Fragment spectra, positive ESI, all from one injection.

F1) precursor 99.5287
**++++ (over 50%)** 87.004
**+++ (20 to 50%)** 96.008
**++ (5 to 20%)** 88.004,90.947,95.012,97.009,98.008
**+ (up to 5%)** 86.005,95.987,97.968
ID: No annotation. Observed at 15.0 min.

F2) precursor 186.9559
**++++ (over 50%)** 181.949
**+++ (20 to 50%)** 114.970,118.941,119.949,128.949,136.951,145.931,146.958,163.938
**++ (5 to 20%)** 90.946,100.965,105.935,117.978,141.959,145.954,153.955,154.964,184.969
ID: Likely inorganic or metal-containing ion. Observed at 15.0 min.

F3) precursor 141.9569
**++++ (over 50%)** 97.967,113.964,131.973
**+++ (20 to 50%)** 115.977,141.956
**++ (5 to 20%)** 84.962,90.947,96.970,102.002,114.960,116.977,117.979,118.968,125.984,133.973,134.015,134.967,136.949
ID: Likely inorganic or metal-containing ion. Observed at 14.8 min.

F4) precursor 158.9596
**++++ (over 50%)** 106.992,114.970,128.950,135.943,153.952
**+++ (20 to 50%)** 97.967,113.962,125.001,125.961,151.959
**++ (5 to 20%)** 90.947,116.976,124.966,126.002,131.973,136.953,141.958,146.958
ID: Likely inorganic or metal-containing ion. Observed at 15.0 min.

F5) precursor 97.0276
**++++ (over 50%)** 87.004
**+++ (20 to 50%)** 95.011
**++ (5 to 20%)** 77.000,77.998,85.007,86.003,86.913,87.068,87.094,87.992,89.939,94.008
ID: Ion formula probably C5H5O2+. A better scan would help confirm this. Some main peaks are unassigned, so the spectrum may be mixed. Observed at 14.8 min.

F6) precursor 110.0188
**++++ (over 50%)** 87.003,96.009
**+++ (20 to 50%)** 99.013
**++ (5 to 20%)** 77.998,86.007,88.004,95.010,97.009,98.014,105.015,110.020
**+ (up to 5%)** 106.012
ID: Probably not a sample metabolite as such: magnesium adduct ion, MgC2H7O2Na+. Observed at 14.7 min.

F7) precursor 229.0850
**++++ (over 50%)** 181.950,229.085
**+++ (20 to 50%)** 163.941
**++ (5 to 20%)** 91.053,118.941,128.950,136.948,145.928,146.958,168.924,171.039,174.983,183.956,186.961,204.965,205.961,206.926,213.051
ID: Ion formula probably C14H13O3+. Some main peaks are unassigned, so the spectrum may be mixed. Observed at 15.0 min.

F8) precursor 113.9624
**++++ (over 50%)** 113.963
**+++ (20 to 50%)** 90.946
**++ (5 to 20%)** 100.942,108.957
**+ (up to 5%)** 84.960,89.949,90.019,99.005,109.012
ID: Likely inorganic or metal-containing ion. Observed at 14.7 min.

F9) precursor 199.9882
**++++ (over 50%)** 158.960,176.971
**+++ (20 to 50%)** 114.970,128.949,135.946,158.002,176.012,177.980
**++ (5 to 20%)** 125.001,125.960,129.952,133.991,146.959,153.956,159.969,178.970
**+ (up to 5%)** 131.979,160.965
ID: Likely inorganic or metal-containing ion. Observed at 14.9 min.

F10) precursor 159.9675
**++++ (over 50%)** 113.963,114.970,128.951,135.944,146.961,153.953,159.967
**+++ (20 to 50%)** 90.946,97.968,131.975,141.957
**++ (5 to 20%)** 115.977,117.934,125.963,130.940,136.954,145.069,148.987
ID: Likely inorganic or metal-containing ion. Observed at 14.9 min.

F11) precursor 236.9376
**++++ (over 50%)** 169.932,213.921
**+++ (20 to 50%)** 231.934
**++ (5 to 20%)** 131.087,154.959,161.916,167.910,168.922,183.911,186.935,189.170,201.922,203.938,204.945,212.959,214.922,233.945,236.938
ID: Likely inorganic or metal-containing ion. Observed at 14.9 min.

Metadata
Sample origin: Citrus sinensis
Instrument: maXis 4G
Preparation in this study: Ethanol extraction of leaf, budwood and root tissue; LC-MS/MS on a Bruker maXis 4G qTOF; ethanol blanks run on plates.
Setting: orchard grove
Genotype: rootstock Sour Orange
Extract: ethanol
Health: Survivor
Material: Leaf
Strain: Parson Brown scion
Disease rating: 2.5
Title: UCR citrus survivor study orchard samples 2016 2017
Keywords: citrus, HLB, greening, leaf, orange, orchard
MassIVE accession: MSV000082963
